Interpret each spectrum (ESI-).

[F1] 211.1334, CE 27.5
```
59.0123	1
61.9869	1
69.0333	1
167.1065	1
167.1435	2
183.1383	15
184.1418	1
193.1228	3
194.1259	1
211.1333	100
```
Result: Losses from the precursor: H2O to 193.1228, CO to 183.1383, CO2 to 167.1435.

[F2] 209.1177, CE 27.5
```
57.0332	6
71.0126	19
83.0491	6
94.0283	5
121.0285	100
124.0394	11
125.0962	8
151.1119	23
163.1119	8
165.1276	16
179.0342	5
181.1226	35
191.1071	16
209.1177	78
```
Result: Tentative composition C12H17O3-. This spectrum alone may not be enough to confirm it.

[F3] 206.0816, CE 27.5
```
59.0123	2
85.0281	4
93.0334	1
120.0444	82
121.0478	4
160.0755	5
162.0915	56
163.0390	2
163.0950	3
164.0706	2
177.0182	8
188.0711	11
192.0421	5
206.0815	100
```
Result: Losses from the precursor: H2O to 188.0711, CO2 to 162.0915.

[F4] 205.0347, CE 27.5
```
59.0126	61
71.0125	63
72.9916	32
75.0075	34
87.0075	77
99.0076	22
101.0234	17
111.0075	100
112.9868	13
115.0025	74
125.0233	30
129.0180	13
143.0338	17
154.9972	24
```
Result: Tentative composition C7H9O7-. This spectrum alone may not be enough to confirm it.

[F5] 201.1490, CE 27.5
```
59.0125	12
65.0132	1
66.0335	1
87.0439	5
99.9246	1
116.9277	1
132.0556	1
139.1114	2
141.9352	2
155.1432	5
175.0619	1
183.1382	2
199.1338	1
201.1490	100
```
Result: Losses from the precursor: H2O to 183.1382, CH2O2 to 155.1432.

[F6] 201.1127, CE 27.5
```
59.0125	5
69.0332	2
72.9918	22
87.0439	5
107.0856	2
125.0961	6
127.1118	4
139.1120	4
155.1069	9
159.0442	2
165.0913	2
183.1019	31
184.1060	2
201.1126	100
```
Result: Losses from the precursor: H2O to 183.1019, CH2O2 to 155.1069, C2H2O3 to 127.1118.

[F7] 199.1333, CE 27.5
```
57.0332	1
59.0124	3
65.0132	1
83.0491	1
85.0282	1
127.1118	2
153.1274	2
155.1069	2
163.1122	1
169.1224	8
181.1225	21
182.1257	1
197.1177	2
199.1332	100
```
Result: Losses from the precursor: H2O to 181.1225, CH2O to 169.1224.

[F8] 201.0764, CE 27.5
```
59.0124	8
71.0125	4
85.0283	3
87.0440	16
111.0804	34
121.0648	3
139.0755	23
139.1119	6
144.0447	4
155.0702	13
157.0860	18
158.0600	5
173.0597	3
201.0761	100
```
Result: Losses from the precursor: CO2 to 157.0860, CH2O2 to 155.0702.

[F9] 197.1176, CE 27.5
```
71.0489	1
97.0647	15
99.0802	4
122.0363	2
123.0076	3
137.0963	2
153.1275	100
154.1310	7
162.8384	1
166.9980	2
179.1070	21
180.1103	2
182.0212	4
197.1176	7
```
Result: Losses from the precursor: H2O to 179.1070, CO2 to 153.1275.

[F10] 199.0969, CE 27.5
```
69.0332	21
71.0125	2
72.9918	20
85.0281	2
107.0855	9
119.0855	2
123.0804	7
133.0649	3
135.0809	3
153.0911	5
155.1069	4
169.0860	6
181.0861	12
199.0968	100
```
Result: Losses from the precursor: H2O to 181.0861, CH2O to 169.0860, CO2 to 155.1069, CH2O2 to 153.0911.

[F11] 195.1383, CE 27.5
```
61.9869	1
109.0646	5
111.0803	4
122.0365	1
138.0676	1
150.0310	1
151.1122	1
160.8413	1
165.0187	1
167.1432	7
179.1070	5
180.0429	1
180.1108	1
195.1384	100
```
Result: Losses from the precursor: CO to 167.1432. Fragments with one fitting formula: 138.0676 C6H8N3O-.

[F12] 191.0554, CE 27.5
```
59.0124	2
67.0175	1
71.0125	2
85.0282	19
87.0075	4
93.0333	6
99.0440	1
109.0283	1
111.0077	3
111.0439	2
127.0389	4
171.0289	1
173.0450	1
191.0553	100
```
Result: Tentative composition C7H11O6-. This spectrum alone may not be enough to confirm it.

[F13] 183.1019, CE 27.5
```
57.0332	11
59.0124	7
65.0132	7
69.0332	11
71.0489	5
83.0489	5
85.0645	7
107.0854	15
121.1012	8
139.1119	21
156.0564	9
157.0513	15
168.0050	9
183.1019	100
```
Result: Losses from the precursor: CO2 to 139.1119.

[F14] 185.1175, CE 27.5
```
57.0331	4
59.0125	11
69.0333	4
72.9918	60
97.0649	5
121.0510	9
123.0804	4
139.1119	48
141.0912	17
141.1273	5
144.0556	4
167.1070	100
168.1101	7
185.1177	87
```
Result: Losses from the precursor: H2O to 167.1070, CH2O2 to 139.1119.

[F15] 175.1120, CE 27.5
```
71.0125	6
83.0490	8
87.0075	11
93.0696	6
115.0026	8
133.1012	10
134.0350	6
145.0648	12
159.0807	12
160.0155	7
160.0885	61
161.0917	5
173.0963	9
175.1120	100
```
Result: Losses from the precursor: C2H2O to 133.1012. Fragments with one fitting formula: 160.0885 C9H10N3-.

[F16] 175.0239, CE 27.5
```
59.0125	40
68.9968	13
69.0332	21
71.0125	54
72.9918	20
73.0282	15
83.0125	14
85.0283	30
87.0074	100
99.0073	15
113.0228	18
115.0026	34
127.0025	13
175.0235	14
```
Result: Tentative composition C6H7O6-.

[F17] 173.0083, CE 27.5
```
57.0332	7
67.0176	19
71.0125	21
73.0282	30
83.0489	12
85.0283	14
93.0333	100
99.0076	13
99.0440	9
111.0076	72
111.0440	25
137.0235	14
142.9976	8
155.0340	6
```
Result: The ion is C6H5O6-.

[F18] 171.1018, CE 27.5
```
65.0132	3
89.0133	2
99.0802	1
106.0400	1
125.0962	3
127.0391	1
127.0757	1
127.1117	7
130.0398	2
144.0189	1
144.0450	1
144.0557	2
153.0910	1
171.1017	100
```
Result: Losses from the precursor: H2O to 153.0910, CO2 to 127.1117, CH2O2 to 125.0962.

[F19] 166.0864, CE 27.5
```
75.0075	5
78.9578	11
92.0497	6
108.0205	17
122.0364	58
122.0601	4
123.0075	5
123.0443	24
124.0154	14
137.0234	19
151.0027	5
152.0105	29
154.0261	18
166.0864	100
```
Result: Fragments with one fitting formula: 122.0364 C5H4N3O-, 108.0205 C4H2N3O-.

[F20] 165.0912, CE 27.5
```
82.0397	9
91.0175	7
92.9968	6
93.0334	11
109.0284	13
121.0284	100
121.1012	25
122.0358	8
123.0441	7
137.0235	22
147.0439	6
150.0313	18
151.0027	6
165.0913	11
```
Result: Losses from the precursor: CO2 to 121.1012, C4H8 to 109.0284. Fragments with one fitting formula: 122.0358 C5H4N3O-.

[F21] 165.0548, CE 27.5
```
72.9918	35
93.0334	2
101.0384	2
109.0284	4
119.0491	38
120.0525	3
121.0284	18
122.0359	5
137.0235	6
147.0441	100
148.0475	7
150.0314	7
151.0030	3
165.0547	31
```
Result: Losses from the precursor: H2O to 147.0441, CH2O2 to 119.0491. Fragments with one fitting formula: 150.0314 C6H4N3O2-.

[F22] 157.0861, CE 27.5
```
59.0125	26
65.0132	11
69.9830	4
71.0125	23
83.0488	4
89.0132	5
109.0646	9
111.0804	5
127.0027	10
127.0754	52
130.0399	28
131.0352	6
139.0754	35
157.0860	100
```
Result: Losses from the precursor: H2O to 139.0754, CH2O to 127.0754, CH2O2 to 111.0804.

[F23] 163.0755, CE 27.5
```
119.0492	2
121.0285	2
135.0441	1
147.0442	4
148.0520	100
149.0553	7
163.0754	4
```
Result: Tentative formulas, best first: C5H12ClN4- (score 0.45, explains 78%).

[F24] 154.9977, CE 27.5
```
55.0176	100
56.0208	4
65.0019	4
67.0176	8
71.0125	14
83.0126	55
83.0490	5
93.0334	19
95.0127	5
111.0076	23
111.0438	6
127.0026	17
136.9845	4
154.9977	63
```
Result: Losses from the precursor: CO to 127.0026, CO2 to 111.0076.

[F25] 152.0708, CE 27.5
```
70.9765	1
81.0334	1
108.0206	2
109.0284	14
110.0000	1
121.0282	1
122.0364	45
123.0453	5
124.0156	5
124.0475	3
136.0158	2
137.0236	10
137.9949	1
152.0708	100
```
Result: Fragments with one fitting formula: 123.0453 C7H7O2-, 122.0364 C5H4N3O-, 108.0206 C4H2N3O-.

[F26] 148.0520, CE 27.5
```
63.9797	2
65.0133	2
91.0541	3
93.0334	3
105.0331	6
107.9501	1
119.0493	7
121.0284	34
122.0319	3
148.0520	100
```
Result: Tentative formulas, best first: C7H6N3O- (score 0.45, explains 63%).

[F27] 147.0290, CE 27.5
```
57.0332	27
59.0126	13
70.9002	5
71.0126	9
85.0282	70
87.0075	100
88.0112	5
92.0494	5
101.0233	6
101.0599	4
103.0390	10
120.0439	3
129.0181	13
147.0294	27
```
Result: Losses from the precursor: H2O to 129.0181, CO2 to 103.0390, C2H4O2 to 87.0075.

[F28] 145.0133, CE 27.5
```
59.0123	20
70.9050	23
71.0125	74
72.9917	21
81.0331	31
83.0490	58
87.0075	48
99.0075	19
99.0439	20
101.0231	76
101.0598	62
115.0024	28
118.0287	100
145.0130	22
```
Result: Losses from the precursor: CH2O to 115.0024, CO2 to 101.0231, C2H2O3 to 71.0125, C3H2O3 to 59.0123.

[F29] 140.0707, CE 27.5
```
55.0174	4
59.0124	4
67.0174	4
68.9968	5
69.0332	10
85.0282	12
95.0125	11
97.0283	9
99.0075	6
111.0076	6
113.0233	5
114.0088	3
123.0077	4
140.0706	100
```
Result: Losses from the precursor: C2H7N to 95.0125.

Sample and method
Organism listed for the study: Portulaca oleracea
Acquired on: Q Exactive
Data set: Reference metabolome of Portulaca oleracea, several tissues, redundant spectra removed
